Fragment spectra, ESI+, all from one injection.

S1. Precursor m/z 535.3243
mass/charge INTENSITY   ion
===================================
56.0498     8           C3H6N+
60.0447     9           C2H6NO+
69.0702     8           C5H9+
70.0652     35          C4H8N+
72.0809     14          C4H10N+
74.0602     9           C3H8NO+
83.0604     12          C4H7N2+
84.0445     48          C4H6NO+
84.0808     61          C5H10N+
86.0965     82          C5H12N+
87.0999     3
101.0710    30          C4H9N2O+
102.0548    9           C4H8NO2+
110.0715    11          C5H8N3+
116.0711    4           C5H10NO2+
120.0809    100         C8H10N+
129.0656    11          C5H9N2O2+
129.1024    39          C6H13N2O+
130.0652    4
130.0866    13          C6H12NO2+
147.1129    10          C6H15N2O2+
157.0975    3
159.0923    10          C10H11N2+
165.1020    12          C9H13N2O+
201.1239    5           C9H17N2O3+
233.1660    8
239.1513    7
240.1354    6
257.1612    13          C11H21N4O3+
258.1451    18          C11H20N3O4+
261.1612    5
275.1716    14          C11H23N4O4+
276.1357    5
389.2195    5
422.2419    6
535.3266    71          C26H43N6O6+ precursor
-> Ion C26H43N6O6+, likely [M+H]+ of C26H42N6O6; structure open. It comes off at 1.9 min.

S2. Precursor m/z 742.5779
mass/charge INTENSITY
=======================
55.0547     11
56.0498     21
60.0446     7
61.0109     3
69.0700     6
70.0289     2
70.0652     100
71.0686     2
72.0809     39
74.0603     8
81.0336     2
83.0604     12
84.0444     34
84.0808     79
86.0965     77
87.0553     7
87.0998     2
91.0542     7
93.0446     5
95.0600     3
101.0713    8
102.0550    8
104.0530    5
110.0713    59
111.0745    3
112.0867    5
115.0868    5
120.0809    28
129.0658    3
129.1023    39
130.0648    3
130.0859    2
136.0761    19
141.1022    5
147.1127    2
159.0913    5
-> Low-mass fragments fit 159.0913 C10H11N2+, 136.0761 C8H10NO+, 129.1023 C6H13N2O+, 120.0809 C8H10N+, 112.0867 C5H10N3+, 110.0713 C5H8N3+, 102.0550 C4H8NO2+, 101.0713 C4H9N2O+, 91.0542 C7H7+, 87.0553 C3H7N2O+, 86.0965 C5H12N+, 84.0808 C5H10N+, 84.0444 C4H6NO+, 83.0604 C4H7N2+, 74.0603 C3H8NO+, 72.0809 C4H10N+, 70.0652 C4H8N+, 69.0700 C5H9+, 60.0446 C2H6NO+, 56.0498 C3H6N+, 55.0547 C4H7+. Possible markers: 136.0761 (tyrosine immonium), 120.0809 (phenylalanine immonium), 110.0713 (histidine immonium). Formula: undetermined. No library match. It comes off at 6.0 min.

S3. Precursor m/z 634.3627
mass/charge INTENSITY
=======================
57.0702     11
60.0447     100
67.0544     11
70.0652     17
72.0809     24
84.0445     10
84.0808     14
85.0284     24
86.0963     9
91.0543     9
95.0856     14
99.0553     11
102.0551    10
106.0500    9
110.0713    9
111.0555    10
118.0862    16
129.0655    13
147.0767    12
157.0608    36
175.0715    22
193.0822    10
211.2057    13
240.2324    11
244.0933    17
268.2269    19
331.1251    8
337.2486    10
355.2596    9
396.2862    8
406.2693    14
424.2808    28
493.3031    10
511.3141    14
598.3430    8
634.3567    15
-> Low-mass fragments fit 157.0608 C6H9N2O3+, 147.0767 C5H11N2O3+, 129.0655 C5H9N2O2+, 118.0862 C5H12NO2+, 111.0555 C5H7N2O+, 110.0713 C5H8N3+, 106.0500 C3H8NO3+, 102.0551 C4H8NO2+, 99.0553 C4H7N2O+, 95.0856 C7H11+, 91.0543 C7H7+, 86.0963 C5H12N+, 85.0284 C4H5O2+, 84.0808 C5H10N+, 84.0445 C4H6NO+, 72.0809 C4H10N+, 70.0652 C4H8N+, 67.0544 C5H7+, 60.0447 C2H6NO+, 57.0702 C4H9+. Possible markers: 70.0652 (proline immonium). Formula: undetermined. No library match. It comes off at 2.8 min.

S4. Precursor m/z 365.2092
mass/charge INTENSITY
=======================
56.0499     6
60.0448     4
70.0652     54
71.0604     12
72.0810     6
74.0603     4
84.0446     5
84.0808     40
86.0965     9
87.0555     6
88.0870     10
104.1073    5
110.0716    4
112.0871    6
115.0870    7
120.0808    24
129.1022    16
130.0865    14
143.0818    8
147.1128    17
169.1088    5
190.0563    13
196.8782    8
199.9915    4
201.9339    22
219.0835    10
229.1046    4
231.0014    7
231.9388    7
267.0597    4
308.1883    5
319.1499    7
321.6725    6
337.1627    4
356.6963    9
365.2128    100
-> Low-mass fragments fit 169.1088 C7H13N4O+, 147.1128 C6H15N2O2+, 143.0818 C6H11N2O2+, 130.0865 C6H12NO2+, 129.1022 C6H13N2O+, 120.0808 C8H10N+, 115.0870 C5H11N2O+, 112.0871 C5H10N3+, 110.0716 C5H8N3+, 104.1073 C5H14NO+, 88.0870 C3H10N3+, 87.0555 C3H7N2O+, 86.0965 C5H12N+, 84.0808 C5H10N+, 84.0446 C4H6NO+, 74.0603 C3H8NO+, 72.0810 C4H10N+, 71.0604 C3H7N2+, 70.0652 C4H8N+, 60.0448 C2H6NO+, 56.0499 C3H6N+. Possible markers: 120.0808 (phenylalanine immonium), 86.0965 (leucine or isoleucine immonium), 84.0808 (lysine or pipecolate immonium). Formula: undetermined. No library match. It comes off at 0.4 min.

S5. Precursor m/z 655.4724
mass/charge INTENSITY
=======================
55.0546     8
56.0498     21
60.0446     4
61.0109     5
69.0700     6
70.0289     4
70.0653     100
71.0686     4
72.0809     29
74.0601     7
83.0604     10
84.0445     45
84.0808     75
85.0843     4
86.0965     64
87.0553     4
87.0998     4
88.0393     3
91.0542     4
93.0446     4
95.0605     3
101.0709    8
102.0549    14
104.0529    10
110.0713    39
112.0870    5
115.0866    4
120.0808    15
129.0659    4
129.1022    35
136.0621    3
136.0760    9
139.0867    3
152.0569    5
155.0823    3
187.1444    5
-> Low-mass fragments fit 136.0760 C8H10NO+, 129.1022 C6H13N2O+, 120.0808 C8H10N+, 110.0713 C5H8N3+, 102.0549 C4H8NO2+, 101.0709 C4H9N2O+, 86.0965 C5H12N+, 84.0808 C5H10N+, 84.0445 C4H6NO+, 83.0604 C4H7N2+, 74.0601 C3H8NO+, 72.0809 C4H10N+, 70.0653 C4H8N+, 69.0700 C5H9+, 56.0498 C3H6N+, 55.0546 C4H7+. Possible markers: 120.0808 (phenylalanine immonium), 110.0713 (histidine immonium), 86.0965 (leucine or isoleucine immonium). Formula: undetermined. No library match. It comes off at 6.1 min.

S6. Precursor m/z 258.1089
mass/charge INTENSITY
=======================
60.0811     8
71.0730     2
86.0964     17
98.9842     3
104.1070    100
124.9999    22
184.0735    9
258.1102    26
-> Low-mass fragments fit 104.1070 C5H14NO+, 86.0964 C5H12N+, 60.0811 C3H10N+. Possible markers: 104.1070 (choline). Ranked ion formulas (unconfirmed): C10H16N3O5+ 0.11. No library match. It comes off at 0.2 min.

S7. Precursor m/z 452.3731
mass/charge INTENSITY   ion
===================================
55.0546     11          C4H7+
56.0498     7           C3H6N+
57.0338     4
57.0702     5           C4H9+
58.0654     6           C3H8N+
60.0811     15          C3H10N+
67.0544     6           C5H7+
69.0700     12          C5H9+
70.0653     3
74.0237     4
81.0699     8           C6H9+
83.0855     8           C6H11+
84.0808     19          C5H10N+
85.0284     100         C4H5O2+
86.0964     9           C5H12N+
93.0699     2
95.0856     7           C7H11+
97.1012     5           C7H13+
98.0964     2
98.9842     6
104.1070    9           C5H14NO+
109.1013    3
124.9998    6
144.1020    4
155.0104    5
166.0531    4
184.0734    4
280.2999    61          C19H38N+
298.3104    32          C19H40NO+
378.2768    3
388.2831    2
434.3028    21
452.3737    65          C27H50NO4+ precursor
-> Composition C27H50NO4+; not identified further. Likely class: Fatty Acyls. This scan alone may not settle the call. It comes off at 3.0 min.

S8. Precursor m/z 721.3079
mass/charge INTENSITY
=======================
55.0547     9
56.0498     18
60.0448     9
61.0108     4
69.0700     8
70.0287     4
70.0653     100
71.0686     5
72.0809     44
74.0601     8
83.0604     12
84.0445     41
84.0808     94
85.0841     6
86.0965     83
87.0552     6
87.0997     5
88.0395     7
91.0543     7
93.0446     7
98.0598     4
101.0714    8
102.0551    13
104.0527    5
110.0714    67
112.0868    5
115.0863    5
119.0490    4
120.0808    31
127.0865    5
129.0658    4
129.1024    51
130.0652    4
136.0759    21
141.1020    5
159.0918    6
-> Low-mass fragments fit 159.0918 C10H11N2+, 141.1020 C7H13N2O+, 136.0759 C8H10NO+, 129.1024 C6H13N2O+, 120.0808 C8H10N+, 112.0868 C5H10N3+, 110.0714 C5H8N3+, 102.0551 C4H8NO2+, 101.0714 C4H9N2O+, 93.0446 C5H5N2+, 91.0543 C7H7+, 88.0395 C3H6NO2+, 87.0552 C3H7N2O+, 86.0965 C5H12N+, 84.0808 C5H10N+, 84.0445 C4H6NO+, 83.0604 C4H7N2+, 74.0601 C3H8NO+, 72.0809 C4H10N+, 70.0653 C4H8N+, 69.0700 C5H9+, 60.0448 C2H6NO+, 56.0498 C3H6N+, 55.0547 C4H7+. Possible markers: 136.0759 (tyrosine immonium), 120.0808 (phenylalanine immonium), 110.0714 (histidine immonium). Ranked ion formulas (unconfirmed): C38H49N4O6S2+ 0.35. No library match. It comes off at 6.1 min.

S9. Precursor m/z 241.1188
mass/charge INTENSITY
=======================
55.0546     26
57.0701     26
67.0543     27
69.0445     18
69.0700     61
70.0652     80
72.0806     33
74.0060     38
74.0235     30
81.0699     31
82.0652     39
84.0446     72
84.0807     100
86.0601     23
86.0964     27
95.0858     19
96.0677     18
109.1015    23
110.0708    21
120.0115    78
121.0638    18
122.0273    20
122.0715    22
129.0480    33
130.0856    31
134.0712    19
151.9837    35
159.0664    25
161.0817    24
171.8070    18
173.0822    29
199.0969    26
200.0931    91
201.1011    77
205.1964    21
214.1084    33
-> Neutral losses: HCN to 214.1084. Low-mass fragments fit 173.0822 C9H9N4+, 159.0664 C8H7N4+, 134.0712 C7H8N3+, 122.0715 C6H8N3+, 110.0708 C5H8N3+, 109.1015 C8H13+, 95.0858 C7H11+, 86.0964 C5H12N+, 86.0601 C4H8NO+, 84.0807 C5H10N+, 84.0446 C4H6NO+, 82.0652 C5H8N+, 81.0699 C6H9+, 74.0235 C2H4NO2+, 72.0806 C4H10N+, 70.0652 C4H8N+, 69.0700 C5H9+, 69.0445 C3H5N2+, 67.0543 C5H7+, 57.0701 C4H9+, 55.0546 C4H7+. Possible markers: 110.0708 (histidine immonium), 86.0964 (leucine or isoleucine immonium), 84.0807 (lysine or pipecolate immonium). Formula: undetermined. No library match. It comes off at 4.5 min.

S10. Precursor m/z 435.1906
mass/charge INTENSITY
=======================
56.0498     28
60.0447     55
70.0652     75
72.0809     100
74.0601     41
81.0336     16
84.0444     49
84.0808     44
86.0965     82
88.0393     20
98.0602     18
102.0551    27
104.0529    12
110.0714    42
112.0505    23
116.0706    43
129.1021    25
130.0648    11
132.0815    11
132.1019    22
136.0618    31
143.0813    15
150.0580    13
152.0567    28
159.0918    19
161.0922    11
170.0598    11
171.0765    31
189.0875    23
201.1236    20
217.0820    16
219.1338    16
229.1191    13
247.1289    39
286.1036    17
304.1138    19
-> Low-mass fragments fit 171.0765 C7H11N2O3+, 161.0922 C6H13N2O3+, 159.0918 C10H11N2+, 143.0813 C6H11N2O2+, 136.0618 C5H6N5+, 132.1019 C6H14NO2+, 130.0648 C9H8N+, 129.1021 C6H13N2O+, 116.0706 C5H10NO2+, 112.0505 C4H6N3O+, 110.0714 C5H8N3+, 102.0551 C4H8NO2+, 98.0602 C5H8NO+, 88.0393 C3H6NO2+, 86.0965 C5H12N+, 84.0808 C5H10N+, 84.0444 C4H6NO+, 81.0336 C5H5O+, 74.0601 C3H8NO+, 72.0809 C4H10N+, 70.0652 C4H8N+, 60.0447 C2H6NO+, 56.0498 C3H6N+. Possible markers: 159.0918 (tryptophan immonium), 136.0618 (protonated adenine), 110.0714 (histidine immonium). Ranked ion formulas (unconfirmed): C17H31N4O7S+ 0.19. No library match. It comes off at 1.9 min.

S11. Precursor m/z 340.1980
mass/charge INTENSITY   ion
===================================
60.0447     4
70.0652     10          C4H8N+
72.0808     5           C4H10N+
83.0603     6           C4H7N2+
84.0445     3
84.0808     9           C5H10N+
86.0964     6           C5H12N+
93.0448     6           C5H5N2+
95.0604     4
110.0713    100         C5H8N3+
120.0808    6           C8H10N+
129.1022    4
132.1019    3
136.0758    2
136.0870    9           C7H10N3+
138.0661    2
156.0767    4
164.0819    2
166.0611    2
166.0860    2
181.1084    12          C8H13N4O+
203.1391    2
209.1034    32          C9H13N4O2+
251.1501    2
322.1869    3
340.1968    17          C15H26N5O4+ precursor
-> [M+H]+ of C15H25N5O4; a weak lead is CC(C)CC(N)C(=O)NC(Cc1cnc[nH]1)C(=O)NC(C)C(=O)O or something close to it. Likely class: Polypeptides. It comes off at 0.8 min.

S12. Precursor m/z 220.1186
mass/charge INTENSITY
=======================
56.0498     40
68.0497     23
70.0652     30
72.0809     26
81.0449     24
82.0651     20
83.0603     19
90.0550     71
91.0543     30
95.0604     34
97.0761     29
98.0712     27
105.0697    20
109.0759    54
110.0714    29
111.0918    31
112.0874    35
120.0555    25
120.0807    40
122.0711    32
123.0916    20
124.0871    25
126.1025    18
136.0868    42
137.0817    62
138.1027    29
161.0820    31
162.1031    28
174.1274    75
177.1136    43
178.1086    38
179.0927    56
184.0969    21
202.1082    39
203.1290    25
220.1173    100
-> Neutral losses: H2O to 202.1082, 2 H2O to 184.0969, C2H2O to 178.1086, HNCO to 177.1136. Low-mass fragments fit 174.1274 C12H16N+, 162.1031 C9H12N3+, 161.0820 C8H9N4+, 138.1027 C7H12N3+, 136.0868 C7H10N3+, 126.1025 C6H12N3+, 124.0871 C6H10N3+, 123.0916 C7H11N2+, 122.0711 C6H8N3+, 120.0555 C6H6N3+, 112.0874 C5H10N3+, 111.0918 C6H11N2+, 110.0714 C5H8N3+, 109.0759 C6H9N2+, 98.0712 C4H8N3+, 97.0761 C5H9N2+, 95.0604 C5H7N2+, 90.0550 C3H8NO2+, 83.0603 C4H7N2+, 82.0651 C5H8N+, 81.0449 C4H5N2+, 72.0809 C4H10N+, 70.0652 C4H8N+, 68.0497 C4H6N+, 56.0498 C3H6N+. Possible markers: 110.0714 (histidine immonium), 70.0652 (proline immonium). Formula: undetermined. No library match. It comes off at 4.4 min.

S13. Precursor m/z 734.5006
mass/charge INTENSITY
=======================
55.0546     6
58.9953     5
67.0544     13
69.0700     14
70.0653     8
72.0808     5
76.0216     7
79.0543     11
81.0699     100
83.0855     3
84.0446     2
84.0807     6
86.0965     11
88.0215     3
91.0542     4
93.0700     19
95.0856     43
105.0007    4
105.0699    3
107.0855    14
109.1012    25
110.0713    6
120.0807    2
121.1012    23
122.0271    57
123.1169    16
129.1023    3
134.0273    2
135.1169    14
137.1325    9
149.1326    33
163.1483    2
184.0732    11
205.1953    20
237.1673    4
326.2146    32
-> Low-mass fragments fit 149.1326 C11H17+, 137.1325 C10H17+, 135.1169 C10H15+, 123.1169 C9H15+, 121.1012 C9H13+, 110.0713 C5H8N3+, 109.1012 C8H13+, 107.0855 C8H11+, 95.0856 C7H11+, 93.0700 C7H9+, 86.0965 C5H12N+, 84.0807 C5H10N+, 81.0699 C6H9+, 79.0543 C6H7+, 72.0808 C4H10N+, 70.0653 C4H8N+, 69.0700 C5H9+, 67.0544 C5H7+, 55.0546 C4H7+. Formula: undetermined. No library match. It comes off at 2.7 min.

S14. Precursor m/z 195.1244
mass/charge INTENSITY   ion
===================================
56.0498     17          C3H6N+
58.0654     14          C3H8N+
59.0607     12          C2H7N2+
68.0495     10          C4H6N+
70.0652     100         C4H8N+
72.0808     11          C4H10N+
81.0447     12          C4H5N2+
82.0652     12          C5H8N+
83.0604     13          C4H7N2+
84.0808     21          C5H10N+
89.0595     13
94.0651     11          C6H8N+
95.0601     15          C5H7N2+
97.0761     16          C5H9N2+ (loss of C4H6N2O)
98.0601     35          C5H8NO+ (loss of C4H7N3)
98.0712     23          C4H8N3+ (loss of C5H7NO)
110.0716    19          C5H8N3+ (loss of C4H7NO)
111.0916    24          C6H11N2+ (loss of C3H4N2O)
112.0874    15          C5H10N3+ (loss of C4H5NO)
122.0711    26          C6H8N3+ (loss of C3H7NO)
123.0663    14          C5H7N4+ (loss of C4H8O)
124.0869    13          C6H10N3+ (loss of C3H5NO)
125.0709    51          C6H9N2O+ (loss of C3H6N2)
135.0442    11
136.0480    22
136.0866    19          C7H10N3+ (loss of C2H5NO)
136.1121    9
137.1073    17          C8H13N2+ (loss of CH2N2O)
139.0867    21          C7H11N2O+ (loss of C2H4N2)
149.0816    17          C7H9N4+ (loss of C2H6O)
150.0664    13          C7H8N3O+ (loss of C2H7N)
152.1182    17          C8H14N3+ (loss of HNCO)
167.0929    14          C7H11N4O+ (loss of C2H4)
177.1023    12
178.1339    11
195.1241    54          C9H15N4O+ precursor
-> Best ion formula, uncertain: C9H15N4O+. Another ion of the same compound would help confirm this. It comes off at 4.2 min.

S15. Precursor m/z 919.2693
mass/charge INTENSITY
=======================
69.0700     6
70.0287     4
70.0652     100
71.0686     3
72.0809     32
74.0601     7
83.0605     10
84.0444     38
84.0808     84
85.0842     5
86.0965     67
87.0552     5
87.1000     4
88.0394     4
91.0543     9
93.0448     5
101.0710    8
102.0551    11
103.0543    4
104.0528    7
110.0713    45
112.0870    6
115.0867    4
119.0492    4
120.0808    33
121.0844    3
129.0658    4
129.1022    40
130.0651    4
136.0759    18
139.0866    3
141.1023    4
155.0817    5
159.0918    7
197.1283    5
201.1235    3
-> Low-mass fragments fit 159.0918 C10H11N2+, 136.0759 C8H10NO+, 129.1022 C6H13N2O+, 120.0808 C8H10N+, 112.0870 C5H10N3+, 110.0713 C5H8N3+, 102.0551 C4H8NO2+, 101.0710 C4H9N2O+, 93.0448 C5H5N2+, 91.0543 C7H7+, 87.0552 C3H7N2O+, 86.0965 C5H12N+, 84.0808 C5H10N+, 84.0444 C4H6NO+, 83.0605 C4H7N2+, 74.0601 C3H8NO+, 72.0809 C4H10N+, 70.0652 C4H8N+, 69.0700 C5H9+. Possible markers: 136.0759 (tyrosine immonium), 120.0808 (phenylalanine immonium), 110.0713 (histidine immonium). Formula: undetermined. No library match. It comes off at 6.0 min.

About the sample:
Sample origin: Mus musculus
Acquired on: Q Exactive
Preparation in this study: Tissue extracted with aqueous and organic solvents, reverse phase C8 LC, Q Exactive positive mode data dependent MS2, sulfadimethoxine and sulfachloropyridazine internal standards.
This injection: health: Chagas disease; material: small intestine tissue; method: C8 reverse phase, positive mode, Q Exactive ddMS2; distance from anus: 50 cm; treatment: Trypanosoma cruzi infection; time: 89 days post infection; setting: duodenum
Dataset: Mice GIMap Small-Intestine Positive
